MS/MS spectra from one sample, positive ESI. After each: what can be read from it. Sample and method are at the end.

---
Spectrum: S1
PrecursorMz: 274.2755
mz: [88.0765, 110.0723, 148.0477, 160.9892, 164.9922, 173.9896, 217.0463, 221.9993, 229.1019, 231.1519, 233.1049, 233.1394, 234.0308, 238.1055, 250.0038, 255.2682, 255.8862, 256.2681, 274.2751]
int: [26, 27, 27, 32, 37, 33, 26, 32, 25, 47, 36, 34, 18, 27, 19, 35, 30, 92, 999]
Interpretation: Ion formula C16H36NO2+; adduct and structure open. This scan alone may not settle the call. Elutes at 832 s.

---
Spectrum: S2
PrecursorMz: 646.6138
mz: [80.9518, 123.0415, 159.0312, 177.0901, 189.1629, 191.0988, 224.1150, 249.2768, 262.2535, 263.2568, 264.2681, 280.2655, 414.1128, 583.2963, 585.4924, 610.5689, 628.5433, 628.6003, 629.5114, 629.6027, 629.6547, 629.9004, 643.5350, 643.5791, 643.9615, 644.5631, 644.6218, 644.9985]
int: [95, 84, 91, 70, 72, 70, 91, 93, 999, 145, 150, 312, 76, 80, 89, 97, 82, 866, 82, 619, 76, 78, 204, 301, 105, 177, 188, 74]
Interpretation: Ion C42H80NO3+, likely [M+H]+ of C42H79NO3; structure open. Elutes at 833 s.

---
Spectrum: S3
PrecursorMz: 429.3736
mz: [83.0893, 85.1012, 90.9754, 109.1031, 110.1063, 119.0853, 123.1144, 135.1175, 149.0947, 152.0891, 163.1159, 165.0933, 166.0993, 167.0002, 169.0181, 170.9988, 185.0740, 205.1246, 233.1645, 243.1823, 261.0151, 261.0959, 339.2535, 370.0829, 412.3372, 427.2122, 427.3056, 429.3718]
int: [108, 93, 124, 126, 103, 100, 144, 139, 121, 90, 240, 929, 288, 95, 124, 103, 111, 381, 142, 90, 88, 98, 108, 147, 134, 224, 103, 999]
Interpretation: Best ion formula, uncertain: C29H49O2+. Some main peaks are unassigned, so the spectrum may be mixed. Elutes at 837 s.

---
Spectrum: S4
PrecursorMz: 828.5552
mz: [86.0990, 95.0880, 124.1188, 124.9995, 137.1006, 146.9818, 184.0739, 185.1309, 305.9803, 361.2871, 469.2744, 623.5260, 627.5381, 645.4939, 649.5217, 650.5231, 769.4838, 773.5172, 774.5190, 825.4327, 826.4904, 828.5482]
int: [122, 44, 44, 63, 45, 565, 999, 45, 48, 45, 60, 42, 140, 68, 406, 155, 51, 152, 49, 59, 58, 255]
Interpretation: Ion formula C46H80NNaO8P+; adduct and structure open. This scan alone may not settle the call. Confidence 0.96. Elutes at 838 s.
Peak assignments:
- 828.5482 C46H80NNaO8P+ precursor
- 773.5172 C45H74O8P+ loss of CH6NNa
- 769.4838 C43H71NaO8P+ loss of C3H9N
- 627.5381 C41H71O4+
- 469.2744 C25H42O6P+
- 146.9818 C2H5NaO4P+

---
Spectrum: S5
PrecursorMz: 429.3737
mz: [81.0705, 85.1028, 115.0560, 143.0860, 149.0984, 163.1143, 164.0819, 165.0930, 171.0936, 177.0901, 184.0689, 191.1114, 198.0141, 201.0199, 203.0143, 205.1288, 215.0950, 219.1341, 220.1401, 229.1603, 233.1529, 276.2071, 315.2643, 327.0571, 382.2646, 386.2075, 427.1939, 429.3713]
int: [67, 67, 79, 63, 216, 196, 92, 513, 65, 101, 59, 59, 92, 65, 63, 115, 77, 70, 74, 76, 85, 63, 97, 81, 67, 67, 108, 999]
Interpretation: Best ion formula, uncertain: C29H49O2+. Elutes at 838 s.

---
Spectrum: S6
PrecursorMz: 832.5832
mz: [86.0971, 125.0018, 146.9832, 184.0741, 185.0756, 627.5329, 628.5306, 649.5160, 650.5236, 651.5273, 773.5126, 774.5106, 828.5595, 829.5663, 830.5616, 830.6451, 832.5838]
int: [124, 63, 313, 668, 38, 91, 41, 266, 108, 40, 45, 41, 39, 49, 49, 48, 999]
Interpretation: Best ion formula, uncertain: C46H84NNaO8P+. Confidence 0.61. Elutes at 839 s.
Peak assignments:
- 832.5838 C46H84NNaO8P+ precursor
- 774.5106 C42H74NNaO8P+ loss of C4H10
- 773.5126 C43H75NaO8P+ loss of C3H9N
- 650.5236 C37H74NNaO4P+
- 627.5329 C39H72NaO4+
- 146.9832 C2H5NaO4P+
- 86.0971 C5H12N+

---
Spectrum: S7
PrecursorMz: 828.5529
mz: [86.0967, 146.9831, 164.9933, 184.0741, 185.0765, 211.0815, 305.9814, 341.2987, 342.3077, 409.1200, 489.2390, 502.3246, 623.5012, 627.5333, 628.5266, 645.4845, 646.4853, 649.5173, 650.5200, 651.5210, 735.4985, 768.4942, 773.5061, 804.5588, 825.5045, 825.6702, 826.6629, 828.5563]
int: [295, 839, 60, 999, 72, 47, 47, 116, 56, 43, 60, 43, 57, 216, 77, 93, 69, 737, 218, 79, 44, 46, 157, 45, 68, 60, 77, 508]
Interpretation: Ion formula C48H79NO8P+; adduct and structure open. This scan alone may not settle the call. Elutes at 841 s.

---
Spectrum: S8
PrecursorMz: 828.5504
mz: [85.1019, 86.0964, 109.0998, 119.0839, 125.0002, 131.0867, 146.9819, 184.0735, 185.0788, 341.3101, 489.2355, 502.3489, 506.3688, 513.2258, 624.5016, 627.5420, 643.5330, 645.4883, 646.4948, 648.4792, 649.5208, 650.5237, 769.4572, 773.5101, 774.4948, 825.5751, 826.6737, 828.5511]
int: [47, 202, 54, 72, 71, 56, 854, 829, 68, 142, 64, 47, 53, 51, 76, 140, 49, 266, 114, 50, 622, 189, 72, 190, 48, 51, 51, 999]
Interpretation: Ion formula C46H80NNaO8P+; adduct and structure open. This scan alone may not settle the call. Confidence 0.96. Elutes at 844 s.
Peak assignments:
- 828.5511 C46H80NNaO8P+ precursor
- 341.3101 C24H39N+•
- 146.9819 C2H5NaO4P+
- 131.0867 C10H11+
- 86.0964 C5H12N+
- 85.1019 C6H13+

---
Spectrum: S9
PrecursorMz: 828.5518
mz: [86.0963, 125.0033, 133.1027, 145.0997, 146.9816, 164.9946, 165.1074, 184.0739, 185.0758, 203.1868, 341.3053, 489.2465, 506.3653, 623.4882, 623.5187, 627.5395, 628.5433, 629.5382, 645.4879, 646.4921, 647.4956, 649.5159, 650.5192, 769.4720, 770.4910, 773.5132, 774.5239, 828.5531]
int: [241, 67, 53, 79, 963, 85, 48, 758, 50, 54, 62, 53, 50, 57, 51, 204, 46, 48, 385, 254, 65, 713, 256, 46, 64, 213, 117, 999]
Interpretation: Best ion formula, uncertain: C46H80NNaO8P+. Confidence 0.53. Elutes at 845 s.
Peak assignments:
- 828.5531 C46H80NNaO8P+ precursor
- 506.3653 C33H48NO3+
- 341.3053 C21H41O3+
- 146.9816 C2H5NaO4P+
- 86.0963 C5H12N+

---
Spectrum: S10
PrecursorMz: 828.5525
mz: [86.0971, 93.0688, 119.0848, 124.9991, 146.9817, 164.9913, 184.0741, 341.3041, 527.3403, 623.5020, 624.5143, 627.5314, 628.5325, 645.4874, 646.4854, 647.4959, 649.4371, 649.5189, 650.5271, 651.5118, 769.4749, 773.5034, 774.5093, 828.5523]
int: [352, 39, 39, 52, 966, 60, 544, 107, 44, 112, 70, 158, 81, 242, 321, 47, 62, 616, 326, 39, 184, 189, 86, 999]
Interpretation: Ion formula C46H80NNaO8P+; adduct and structure open. This scan alone may not settle the call. Confidence 0.96. Elutes at 846 s.
Peak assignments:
- 828.5523 C46H80NNaO8P+ precursor
- 773.5034 C42H73NNaO8P+•
- 649.4371 C39H63NaO4P+
- 146.9817 C2H5NaO4P+
- 86.0971 C5H12N+

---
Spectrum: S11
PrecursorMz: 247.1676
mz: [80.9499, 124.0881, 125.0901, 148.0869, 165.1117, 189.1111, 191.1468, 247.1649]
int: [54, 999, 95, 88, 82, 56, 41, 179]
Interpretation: Ion formula C12H19N6+; adduct and structure open. This scan alone may not settle the call. Confidence 0.97. Elutes at 848 s.
Peak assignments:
- 247.1649 C12H19N6+ precursor
- 148.0869 C8H10N3+ loss of C4H9N3
- 124.0881 C6H10N3+

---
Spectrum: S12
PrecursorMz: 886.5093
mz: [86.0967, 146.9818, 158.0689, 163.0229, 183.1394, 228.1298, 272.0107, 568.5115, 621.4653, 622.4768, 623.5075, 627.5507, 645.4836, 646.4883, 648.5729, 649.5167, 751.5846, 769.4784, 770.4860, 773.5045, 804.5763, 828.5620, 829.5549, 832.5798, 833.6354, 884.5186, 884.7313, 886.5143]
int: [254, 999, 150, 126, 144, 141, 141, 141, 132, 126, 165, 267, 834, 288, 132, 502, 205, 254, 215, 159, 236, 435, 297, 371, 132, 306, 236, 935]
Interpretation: By mass alone: 86.0967 C5H12N+. Elutes at 850 s.

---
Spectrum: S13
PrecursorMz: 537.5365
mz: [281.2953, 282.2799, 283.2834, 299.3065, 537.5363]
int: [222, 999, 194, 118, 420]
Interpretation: [M+H]+ of C34H68N2O2; a weak lead is N-[2-(hexadecanoylamino)ethyl]hexadecanamide, CCCCCCCCCCCCCCCC(=O)NCCNC(=O)CCCCCCCCCCCCCCC or something close to it. Confidence 0.68. Elutes at 853 s.
Possible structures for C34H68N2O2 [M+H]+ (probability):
- N-[2-(hexadecanoylamino)ethyl]hexadecanamide, CCCCCCCCCCCCCCCC(=O)NCCNC(=O)CCCCCCCCCCCCCCC: 0.68
- other: 0.32
Peak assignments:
- 537.5363 C34H69N2O2+ precursor
- 299.3065 C18H39N2O+
- 282.2799 C18H36NO+
- 281.2953 C18H37N2+

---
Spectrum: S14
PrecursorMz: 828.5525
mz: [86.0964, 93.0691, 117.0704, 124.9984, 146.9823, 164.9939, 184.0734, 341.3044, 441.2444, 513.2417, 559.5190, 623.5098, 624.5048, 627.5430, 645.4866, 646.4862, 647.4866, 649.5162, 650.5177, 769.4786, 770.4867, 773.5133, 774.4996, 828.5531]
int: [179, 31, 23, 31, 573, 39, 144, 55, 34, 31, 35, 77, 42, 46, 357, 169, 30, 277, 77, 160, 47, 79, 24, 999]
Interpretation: Tentatively the lipid PC 38:6 (C46H80NO8P, [M+Na]+). Confidence 0.56. Elutes at 854 s.
Peak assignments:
- 828.5531 C46H80NNaO8P+ precursor
- 769.4786 C43H71NaO8P+ loss of C3H9N
- 513.2417 C27H39NaO6P+
- 441.2444 C30H33O3+
- 341.3044 C21H41O3+
- 164.9939 C2H7NaO5P+
- 146.9823 C2H5NaO4P+
- 117.0704 C9H9+
- 86.0964 C5H12N+

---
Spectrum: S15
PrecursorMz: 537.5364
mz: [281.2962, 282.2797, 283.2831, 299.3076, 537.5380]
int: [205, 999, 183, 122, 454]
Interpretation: [M+H]+ of C34H68N2O2; a weak lead is N-[2-(hexadecanoylamino)ethyl]hexadecanamide, CCCCCCCCCCCCCCCC(=O)NCCNC(=O)CCCCCCCCCCCCCCC or something close to it. Confidence 0.68. Elutes at 854 s.
Possible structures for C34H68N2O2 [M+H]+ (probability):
- N-[2-(hexadecanoylamino)ethyl]hexadecanamide, CCCCCCCCCCCCCCCC(=O)NCCNC(=O)CCCCCCCCCCCCCCC: 0.68
- other: 0.32
Peak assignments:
- 537.5380 C34H69N2O2+ precursor
- 299.3076 C18H39N2O+
- 282.2797 C18H36NO+
- 281.2962 C18H37N2+

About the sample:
Sample origin: Homo sapiens
Mass spectrometer: maXis 4G
Preparation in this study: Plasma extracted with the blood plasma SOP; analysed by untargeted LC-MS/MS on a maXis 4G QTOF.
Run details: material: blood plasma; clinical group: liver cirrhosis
Dataset: Nobel twin study blood plasma
Keywords: blood, serum, twins, NAFLD, Cirrhosis
